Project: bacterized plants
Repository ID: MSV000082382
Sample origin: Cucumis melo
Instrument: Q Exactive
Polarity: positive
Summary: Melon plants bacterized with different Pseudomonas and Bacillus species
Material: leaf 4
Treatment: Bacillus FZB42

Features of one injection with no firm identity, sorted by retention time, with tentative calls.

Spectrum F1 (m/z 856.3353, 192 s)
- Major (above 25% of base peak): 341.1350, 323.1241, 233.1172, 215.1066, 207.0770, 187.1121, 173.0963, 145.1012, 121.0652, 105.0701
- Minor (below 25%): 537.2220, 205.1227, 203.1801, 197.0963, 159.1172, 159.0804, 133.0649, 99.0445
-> By mass alone: 159.1172 C12H15+, 145.1012 C11H13+, 121.0652 C8H9O+, 105.0701 C8H9+, 99.0445 C5H7O2+. Formula: undetermined. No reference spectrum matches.

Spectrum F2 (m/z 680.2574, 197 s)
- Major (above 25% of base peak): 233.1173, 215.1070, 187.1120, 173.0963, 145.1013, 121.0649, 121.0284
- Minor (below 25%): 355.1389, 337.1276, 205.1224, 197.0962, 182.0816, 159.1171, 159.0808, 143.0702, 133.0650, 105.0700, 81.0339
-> By mass alone: 159.1171 C12H15+, 145.1013 C11H13+, 121.0649 C8H9O+, 105.0700 C8H9+, 81.0339 C5H5O+. Candidate ion formulas, none certain: C32H42NO15+ (score 0.37, explains 100%). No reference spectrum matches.

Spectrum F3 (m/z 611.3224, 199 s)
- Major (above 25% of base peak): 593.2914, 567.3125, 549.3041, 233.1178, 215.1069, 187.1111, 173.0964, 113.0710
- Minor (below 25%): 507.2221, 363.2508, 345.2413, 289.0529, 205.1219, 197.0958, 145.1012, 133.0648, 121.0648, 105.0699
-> By mass alone: 145.1012 C11H13+, 113.0710 C5H9N2O+, 105.0699 C8H9+. Formula: undetermined. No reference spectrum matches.

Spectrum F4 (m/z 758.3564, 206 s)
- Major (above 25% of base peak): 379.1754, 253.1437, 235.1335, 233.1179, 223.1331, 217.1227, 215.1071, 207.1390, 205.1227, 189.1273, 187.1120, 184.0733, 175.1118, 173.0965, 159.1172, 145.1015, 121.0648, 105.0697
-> By mass alone: 159.1172 C12H15+, 145.1015 C11H13+, 105.0697 C8H9+. Candidate ion formulas, none certain: C43H52NO11+ (score 0.14, explains 100%). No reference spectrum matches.

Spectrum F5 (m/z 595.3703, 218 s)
- Major (above 25% of base peak): 293.2841 [C20H37O+], 151.1480 [C11H19+], 149.1326 [C11H17+], 127.0390 [C6H7O3+], 123.1169 [C9H15+], 109.1012 [C8H13+], 105.0183 [C3H5O4+], 97.1013 [C7H13+], 95.0856 [C7H11+], 85.0285 [C4H5O2+], 83.0856 [C6H11+], 81.0701 [C6H9+]
- Minor (below 25%): 311.2936 [C20H39O2+], 275.2731 [C20H35+], 145.0495 [C6H9O4+], 137.1328 [C10H17+], 111.1169 [C8H15+], 109.0284 [C6H5O2+]
-> Ion formula probably C29H55O12+. Confidence 0.56.

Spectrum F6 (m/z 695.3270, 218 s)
- Major (above 25% of base peak): 233.1169 [C14H17O3+], 215.1071 [C14H15O2+], 187.1119 [C13H15O+], 173.0964 [C12H13O+], 145.1010 [C11H13+], 121.0645 [C8H9O+]
- Minor (below 25%): 223.1329 [C13H19O3+], 205.1227 [C13H17O2+], 197.0967 [C14H13O+], 169.1015 [C13H13+], 159.1176 [C12H15+], 159.0807 [C11H11O+], 145.0649 [C10H9O+], 143.0707 [C7H11O3+], 133.1008 [C10H13+], 133.0649 [C9H9O+], 107.0490 [C7H7O+], 105.0699 [C8H9+]
-> Ion formula probably C35H51O14+. Confidence 0.51.

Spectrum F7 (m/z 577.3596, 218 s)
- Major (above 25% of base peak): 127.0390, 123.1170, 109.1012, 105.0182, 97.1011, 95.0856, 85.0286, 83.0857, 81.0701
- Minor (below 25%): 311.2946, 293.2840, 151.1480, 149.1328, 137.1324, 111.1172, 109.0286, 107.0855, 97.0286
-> Candidate ion formulas, none certain: C29H53O11+ (score 0.67, explains 100%). The first would be C29H52O11 as [M+H]+. Assuming C29H53O11+: main product ions: 311.2946 C20H39O2+, 293.2840 C20H37O+, 151.1480 C11H19+, 149.1328 C11H17+, 137.1324 C10H17+, 127.0390 C6H7O3+, 123.1170 C9H15+, 111.1172 C8H15+, 109.1012 C8H13+, 109.0286 C6H5O2+, 107.0855 C8H11+, 105.0182 C3H5O4+, 97.1011 C7H13+, 97.0286 C5H5O2+, 95.0856 C7H11+, 85.0286 C4H5O2+, 83.0857 C6H11+, 81.0701 C6H9+. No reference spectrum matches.

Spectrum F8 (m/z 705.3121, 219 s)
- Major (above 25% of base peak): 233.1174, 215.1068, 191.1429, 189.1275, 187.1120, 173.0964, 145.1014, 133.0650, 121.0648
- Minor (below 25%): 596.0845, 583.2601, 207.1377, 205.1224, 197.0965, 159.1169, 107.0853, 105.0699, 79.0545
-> Candidate ion formulas, none certain: C36H49O14+ (score 0.69, explains 91%). The first would be C36H48O14 as [M+H]+. Assuming C36H49O14+: main product ions: 233.1174 C14H17O3+, 215.1068 C14H15O2+, 207.1377 C13H19O2+, 205.1224 C13H17O2+, 197.0965 C14H13O+, 191.1429 C13H19O+, 189.1275 C13H17O+, 187.1120 C13H15O+, 173.0964 C12H13O+, 159.1169 C12H15+, 145.1014 C11H13+, 133.0650 C9H9O+, 121.0648 C8H9O+, 107.0853 C8H11+, 105.0699 C8H9+, 79.0545 C6H7+. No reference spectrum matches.
